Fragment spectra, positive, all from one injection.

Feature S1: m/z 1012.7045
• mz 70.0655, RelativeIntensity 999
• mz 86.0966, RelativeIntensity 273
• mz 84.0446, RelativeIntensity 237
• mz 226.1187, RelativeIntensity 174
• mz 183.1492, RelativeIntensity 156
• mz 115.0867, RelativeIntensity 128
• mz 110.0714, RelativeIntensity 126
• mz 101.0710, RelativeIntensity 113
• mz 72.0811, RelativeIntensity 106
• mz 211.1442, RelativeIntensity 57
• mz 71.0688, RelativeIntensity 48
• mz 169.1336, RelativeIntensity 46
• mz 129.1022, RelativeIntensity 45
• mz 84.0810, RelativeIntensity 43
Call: Small ions: 115.0867 C5H11N2O+, 110.0714 C5H8N3+, 101.0710 C4H9N2O+, 86.0966 C5H12N+, 84.0446 C4H6NO+, 72.0811 C4H10N+, 70.0655 C4H8N+. Eluted at 3.8 min.

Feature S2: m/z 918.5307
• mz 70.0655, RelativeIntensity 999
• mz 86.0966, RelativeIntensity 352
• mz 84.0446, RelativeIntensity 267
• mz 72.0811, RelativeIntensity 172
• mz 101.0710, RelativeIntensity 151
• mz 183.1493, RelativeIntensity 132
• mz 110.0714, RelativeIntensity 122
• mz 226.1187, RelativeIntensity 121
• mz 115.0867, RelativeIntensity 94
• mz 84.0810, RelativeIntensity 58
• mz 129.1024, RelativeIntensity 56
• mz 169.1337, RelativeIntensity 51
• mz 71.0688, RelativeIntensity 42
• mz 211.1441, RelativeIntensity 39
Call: Small ions: 169.1337 C9H17N2O+, 129.1024 C6H13N2O+, 115.0867 C5H11N2O+, 110.0714 C5H8N3+, 101.0710 C4H9N2O+, 86.0966 C5H12N+, 84.0810 C5H10N+, 84.0446 C4H6NO+, 72.0811 C4H10N+, 70.0655 C4H8N+. Eluted at 4.0 min.

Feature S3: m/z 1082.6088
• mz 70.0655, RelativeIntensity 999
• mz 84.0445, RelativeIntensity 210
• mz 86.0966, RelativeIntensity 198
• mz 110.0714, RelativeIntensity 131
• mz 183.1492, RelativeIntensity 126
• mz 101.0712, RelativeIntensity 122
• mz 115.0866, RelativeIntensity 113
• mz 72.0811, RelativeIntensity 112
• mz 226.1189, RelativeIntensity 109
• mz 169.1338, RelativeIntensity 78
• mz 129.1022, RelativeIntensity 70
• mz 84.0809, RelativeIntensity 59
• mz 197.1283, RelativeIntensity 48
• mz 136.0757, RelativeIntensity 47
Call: Small ions: 169.1338 C9H17N2O+, 129.1022 C6H13N2O+, 115.0866 C5H11N2O+, 110.0714 C5H8N3+, 101.0712 C4H9N2O+, 86.0966 C5H12N+, 84.0809 C5H10N+, 84.0445 C4H6NO+, 72.0811 C4H10N+, 70.0655 C4H8N+. Eluted at 4.0 min.

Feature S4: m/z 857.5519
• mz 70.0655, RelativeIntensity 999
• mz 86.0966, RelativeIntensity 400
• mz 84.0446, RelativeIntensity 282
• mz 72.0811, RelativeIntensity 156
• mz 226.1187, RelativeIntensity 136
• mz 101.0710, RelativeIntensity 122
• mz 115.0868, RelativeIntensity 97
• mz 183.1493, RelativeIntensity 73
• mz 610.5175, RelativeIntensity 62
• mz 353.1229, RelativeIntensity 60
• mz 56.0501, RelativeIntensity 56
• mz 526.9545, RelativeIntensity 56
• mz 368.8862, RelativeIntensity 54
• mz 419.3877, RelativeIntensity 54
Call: Small ions: 115.0868 C5H11N2O+, 101.0710 C4H9N2O+, 86.0966 C5H12N+, 84.0446 C4H6NO+, 72.0811 C4H10N+, 70.0655 C4H8N+. Eluted at 4.3 min.

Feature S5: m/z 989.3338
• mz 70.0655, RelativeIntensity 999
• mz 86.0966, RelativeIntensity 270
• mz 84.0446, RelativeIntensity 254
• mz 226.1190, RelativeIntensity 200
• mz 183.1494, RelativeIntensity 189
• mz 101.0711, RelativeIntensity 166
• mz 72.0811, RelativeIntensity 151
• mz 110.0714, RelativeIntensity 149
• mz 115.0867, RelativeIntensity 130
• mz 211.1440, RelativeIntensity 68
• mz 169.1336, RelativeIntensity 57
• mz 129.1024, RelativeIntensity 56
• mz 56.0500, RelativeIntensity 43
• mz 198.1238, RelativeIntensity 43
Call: Small ions: 169.1336 C9H17N2O+, 129.1024 C6H13N2O+, 115.0867 C5H11N2O+, 110.0714 C5H8N3+, 101.0711 C4H9N2O+, 86.0966 C5H12N+, 84.0446 C4H6NO+, 72.0811 C4H10N+, 70.0655 C4H8N+. Eluted at 4.3 min.

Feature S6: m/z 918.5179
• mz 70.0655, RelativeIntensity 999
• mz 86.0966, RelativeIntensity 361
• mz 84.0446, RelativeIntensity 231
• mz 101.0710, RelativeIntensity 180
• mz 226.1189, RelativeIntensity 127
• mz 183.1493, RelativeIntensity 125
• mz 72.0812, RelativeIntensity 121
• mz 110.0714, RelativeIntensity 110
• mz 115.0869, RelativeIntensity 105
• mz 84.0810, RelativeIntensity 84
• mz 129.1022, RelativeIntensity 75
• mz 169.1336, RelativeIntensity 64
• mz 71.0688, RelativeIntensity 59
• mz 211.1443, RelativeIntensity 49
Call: Small ions: 169.1336 C9H17N2O+, 129.1022 C6H13N2O+, 115.0869 C5H11N2O+, 110.0714 C5H8N3+, 101.0710 C4H9N2O+, 86.0966 C5H12N+, 84.0810 C5H10N+, 84.0446 C4H6NO+, 72.0812 C4H10N+, 70.0655 C4H8N+. Eluted at 4.6 min.

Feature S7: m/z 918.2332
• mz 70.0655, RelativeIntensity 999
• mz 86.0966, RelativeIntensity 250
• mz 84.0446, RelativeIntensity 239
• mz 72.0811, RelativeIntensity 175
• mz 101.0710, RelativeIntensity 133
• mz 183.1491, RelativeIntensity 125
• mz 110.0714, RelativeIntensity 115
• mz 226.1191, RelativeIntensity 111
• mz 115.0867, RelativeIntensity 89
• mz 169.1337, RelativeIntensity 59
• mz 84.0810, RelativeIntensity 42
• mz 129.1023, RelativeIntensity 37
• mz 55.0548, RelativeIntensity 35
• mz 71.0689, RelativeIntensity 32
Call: Small ions: 169.1337 C9H17N2O+, 115.0867 C5H11N2O+, 110.0714 C5H8N3+, 101.0710 C4H9N2O+, 86.0966 C5H12N+, 84.0446 C4H6NO+, 72.0811 C4H10N+, 70.0655 C4H8N+. Eluted at 4.6 min.

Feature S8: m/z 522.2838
• mz 88.0395, RelativeIntensity 999, id C3H6NO2+
• mz 337.2740, RelativeIntensity 943, id C21H37O3+
• mz 184.0735, RelativeIntensity 858, id C5H15NO4P+
• mz 106.0499, RelativeIntensity 543, id C3H8NO3+
• mz 95.0856, RelativeIntensity 309, id C7H11+
• mz 81.0701, RelativeIntensity 291, id C6H9+
• mz 185.0766, RelativeIntensity 281
• mz 155.0105, RelativeIntensity 276, id C3H8O5P+
• mz 338.2771, RelativeIntensity 265
• mz 263.2375, RelativeIntensity 218, id C18H31O+
• mz 98.9842, RelativeIntensity 216, id H4O4P+
• mz 67.0546, RelativeIntensity 191, id C5H7+
• mz 245.2267, RelativeIntensity 147, id C18H29+
• mz 109.1013, RelativeIntensity 142, id C8H13+
Call: Tentatively the lipid LPS 18:2 (C24H44NO9P, [M+H]+). Confidence 0.50. Eluted at 4.8 min.

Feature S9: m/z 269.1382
• mz 209.1174, RelativeIntensity 999, id C12H17O3+ (C2H4O2 lost)
• mz 237.1122, RelativeIntensity 329, id C13H17O4+ (CH4O lost)
• mz 153.0547, RelativeIntensity 216, id C8H9O3+
• mz 57.0704, RelativeIntensity 211, id C4H9+
• mz 111.0440, RelativeIntensity 180, id C6H7O2+
• mz 210.1207, RelativeIntensity 150
• mz 95.0856, RelativeIntensity 75, id C7H11+
• mz 135.8444, RelativeIntensity 65
• mz 115.0391, RelativeIntensity 63, id C5H7O3+
• mz 163.1119, RelativeIntensity 63, id C11H15O+
• mz 108.0445, RelativeIntensity 63
• mz 252.2044, RelativeIntensity 60
• mz 123.9634, RelativeIntensity 54
• mz 217.9412, RelativeIntensity 49
Call: Ion C14H21O5+, likely [M+H]+ of C14H20O5; structure open. Confidence 0.81. Eluted at 5.0 min.

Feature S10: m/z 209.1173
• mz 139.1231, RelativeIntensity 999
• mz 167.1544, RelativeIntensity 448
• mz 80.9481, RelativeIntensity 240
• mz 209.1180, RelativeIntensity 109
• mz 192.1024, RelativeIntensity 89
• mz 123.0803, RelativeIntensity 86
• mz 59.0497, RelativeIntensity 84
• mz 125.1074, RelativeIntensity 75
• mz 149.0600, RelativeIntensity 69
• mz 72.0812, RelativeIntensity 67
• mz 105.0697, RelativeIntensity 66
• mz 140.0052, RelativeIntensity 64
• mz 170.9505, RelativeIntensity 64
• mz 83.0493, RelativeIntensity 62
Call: Best ion formula, uncertain: C12H17O3+. May be an in-source fragment. Some main peaks are unassigned, so the spectrum may be mixed. Eluted at 5.0 min.

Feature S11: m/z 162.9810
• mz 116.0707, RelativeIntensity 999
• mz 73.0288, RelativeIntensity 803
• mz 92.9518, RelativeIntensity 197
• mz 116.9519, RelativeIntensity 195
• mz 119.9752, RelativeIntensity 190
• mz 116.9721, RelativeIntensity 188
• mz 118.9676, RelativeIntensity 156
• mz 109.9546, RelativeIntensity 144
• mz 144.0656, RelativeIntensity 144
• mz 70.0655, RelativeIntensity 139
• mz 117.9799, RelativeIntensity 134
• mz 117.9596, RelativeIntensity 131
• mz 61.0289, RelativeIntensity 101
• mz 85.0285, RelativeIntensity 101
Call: Neutral losses: HNCO to 119.9752, CH3NO to 117.9596. Eluted at 8.3 min.

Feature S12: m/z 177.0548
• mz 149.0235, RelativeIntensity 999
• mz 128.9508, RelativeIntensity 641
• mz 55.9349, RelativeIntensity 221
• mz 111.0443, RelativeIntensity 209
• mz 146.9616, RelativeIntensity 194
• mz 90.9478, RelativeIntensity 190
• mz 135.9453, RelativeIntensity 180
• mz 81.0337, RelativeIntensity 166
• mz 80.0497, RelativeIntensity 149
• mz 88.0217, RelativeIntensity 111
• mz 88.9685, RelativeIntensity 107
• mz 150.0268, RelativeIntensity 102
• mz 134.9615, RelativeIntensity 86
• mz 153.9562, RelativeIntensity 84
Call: Ion formula C10H9O3+; adduct and structure open. May be an in-source fragment. Eluted at 8.9 min.

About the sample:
Source: Homo sapiens
MS platform: Q Exactive
Material: human milk
MassIVE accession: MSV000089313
